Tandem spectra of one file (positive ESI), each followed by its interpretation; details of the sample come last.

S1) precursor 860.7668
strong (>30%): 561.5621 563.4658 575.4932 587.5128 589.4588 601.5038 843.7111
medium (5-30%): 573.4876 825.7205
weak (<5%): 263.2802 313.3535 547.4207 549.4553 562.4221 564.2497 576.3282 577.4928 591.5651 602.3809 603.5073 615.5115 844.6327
Ion formula C54H102NO6+; adduct and structure open. tR 27.4 min.

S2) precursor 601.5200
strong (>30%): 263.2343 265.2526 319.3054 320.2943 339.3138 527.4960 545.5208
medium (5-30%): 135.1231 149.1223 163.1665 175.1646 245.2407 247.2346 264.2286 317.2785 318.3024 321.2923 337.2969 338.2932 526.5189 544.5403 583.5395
Best ion formula, uncertain: C39H69O4+. This scan alone may not settle the call. Much of the strong signal is not assigned to this ion. tR 27.3 min.

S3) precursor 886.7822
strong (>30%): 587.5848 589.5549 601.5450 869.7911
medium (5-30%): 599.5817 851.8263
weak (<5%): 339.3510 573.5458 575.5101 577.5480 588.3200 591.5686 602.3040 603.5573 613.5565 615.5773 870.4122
Best ion formula, uncertain: C56H104NO6+. This scan alone may not settle the call. tR 27.4 min.

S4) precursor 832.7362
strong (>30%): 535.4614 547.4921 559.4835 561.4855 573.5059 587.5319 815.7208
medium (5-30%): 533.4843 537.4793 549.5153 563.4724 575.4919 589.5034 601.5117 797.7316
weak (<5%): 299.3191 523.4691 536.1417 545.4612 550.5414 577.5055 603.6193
Ion formula C52H98NO6+; adduct and structure open. tR 26.9 min.

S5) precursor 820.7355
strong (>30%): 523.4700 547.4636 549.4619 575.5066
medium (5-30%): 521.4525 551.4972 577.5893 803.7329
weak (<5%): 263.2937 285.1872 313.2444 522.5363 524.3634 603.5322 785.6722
Best ion formula, uncertain: C51H98NO6+. This scan alone may not settle the call. tR 27.2 min.

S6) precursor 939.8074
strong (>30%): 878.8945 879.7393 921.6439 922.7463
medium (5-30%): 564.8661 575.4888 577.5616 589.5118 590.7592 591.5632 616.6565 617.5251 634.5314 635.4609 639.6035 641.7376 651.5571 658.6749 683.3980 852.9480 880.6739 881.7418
Best ion formula, uncertain: C59H107N2O6+. Another ion of the same compound would help confirm this. tR 27.3 min.

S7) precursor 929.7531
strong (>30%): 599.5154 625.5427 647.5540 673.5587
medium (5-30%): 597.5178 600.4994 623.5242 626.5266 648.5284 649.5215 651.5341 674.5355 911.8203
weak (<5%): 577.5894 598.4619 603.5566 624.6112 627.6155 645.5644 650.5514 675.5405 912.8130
Ion formula C59H102NaO6+; adduct and structure open. This scan alone may not settle the call. tR 27.5 min.

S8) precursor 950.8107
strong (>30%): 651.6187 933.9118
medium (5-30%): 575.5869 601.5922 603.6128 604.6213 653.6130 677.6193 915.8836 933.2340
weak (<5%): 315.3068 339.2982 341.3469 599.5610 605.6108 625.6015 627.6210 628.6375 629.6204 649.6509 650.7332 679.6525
Best ion formula, uncertain: C61H108NO6+. This scan alone may not settle the call. tR 27.4 min.

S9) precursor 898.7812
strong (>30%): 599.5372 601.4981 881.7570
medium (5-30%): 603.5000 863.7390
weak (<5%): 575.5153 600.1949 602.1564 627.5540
Likely formula C57H100O6 ([M+NH4]+, ion C57H104NO6+). Class: Glycerolipids. This scan alone may not settle the call. tR 27.2 min.
Peak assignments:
  m/z 881.7570 C57H101O6+ (NH3 lost)
  m/z 599.5372 C40H71O3+

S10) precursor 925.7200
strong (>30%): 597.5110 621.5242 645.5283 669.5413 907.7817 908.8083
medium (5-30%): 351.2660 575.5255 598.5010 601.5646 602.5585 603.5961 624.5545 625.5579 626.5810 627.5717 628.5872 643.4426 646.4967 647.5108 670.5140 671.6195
Ion formula C59H98NaO6+; adduct and structure open. This scan alone may not settle the call. tR 27.0 min.

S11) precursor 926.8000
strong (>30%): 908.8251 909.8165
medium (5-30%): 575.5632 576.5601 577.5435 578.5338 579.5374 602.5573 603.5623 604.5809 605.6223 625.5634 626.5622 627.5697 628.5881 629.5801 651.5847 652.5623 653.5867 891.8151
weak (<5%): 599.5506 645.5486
Best ion formula, uncertain: C59H106NO6+. The selected precursor is its M+2 isotope peak. tR 27.4 min.

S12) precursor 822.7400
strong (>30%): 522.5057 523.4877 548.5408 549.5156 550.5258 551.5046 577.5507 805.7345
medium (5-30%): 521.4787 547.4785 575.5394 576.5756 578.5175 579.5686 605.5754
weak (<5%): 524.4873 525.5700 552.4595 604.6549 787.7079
Best ion formula, uncertain: C51H98NO6+. The selected precursor is its M+2 isotope peak. tR 27.1 min.

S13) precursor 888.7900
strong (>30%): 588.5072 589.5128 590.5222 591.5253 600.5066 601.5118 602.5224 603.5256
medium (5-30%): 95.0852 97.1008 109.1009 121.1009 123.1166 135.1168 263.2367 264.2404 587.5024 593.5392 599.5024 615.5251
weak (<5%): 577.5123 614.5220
Best ion formula, uncertain: C56H104NO6+. The selected precursor is its M+2 isotope peak. tR 27.5 min.

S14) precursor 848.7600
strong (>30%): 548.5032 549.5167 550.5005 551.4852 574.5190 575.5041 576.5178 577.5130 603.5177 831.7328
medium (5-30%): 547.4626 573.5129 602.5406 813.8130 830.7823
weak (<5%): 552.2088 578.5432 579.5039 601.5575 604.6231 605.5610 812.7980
Best ion formula, uncertain: C53H100NO6+. The selected precursor is its M+2 isotope peak. tR 27.1 min.

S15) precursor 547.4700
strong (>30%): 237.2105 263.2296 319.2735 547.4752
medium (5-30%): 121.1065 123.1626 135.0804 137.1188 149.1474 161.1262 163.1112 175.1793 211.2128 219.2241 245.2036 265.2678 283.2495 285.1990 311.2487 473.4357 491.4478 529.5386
Small ions: 163.1112 C11H15O+, 135.0804 C9H11O+. tR 27.2 min.

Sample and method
Organism or sample type: Homo sapiens
Acquired on: LTQ Velos ETD
Material: blood plasma
Clinical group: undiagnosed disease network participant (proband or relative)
Method: LC-MS/MS lipidomics, positive mode
Study: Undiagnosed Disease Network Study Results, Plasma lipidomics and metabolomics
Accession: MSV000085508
